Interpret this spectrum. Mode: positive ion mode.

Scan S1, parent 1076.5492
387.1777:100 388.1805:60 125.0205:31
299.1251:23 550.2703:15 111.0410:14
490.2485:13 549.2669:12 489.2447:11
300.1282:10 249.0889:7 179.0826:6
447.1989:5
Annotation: Ion formula probably C54H84NaO20+. The selected precursor is its M+1 isotope peak. It comes off at 2.9 min.

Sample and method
Organism or sample type: Thapsia garganica
Preparation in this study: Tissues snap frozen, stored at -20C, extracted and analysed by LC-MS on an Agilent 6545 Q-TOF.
Title: Thapsia Chemical Defense
Repository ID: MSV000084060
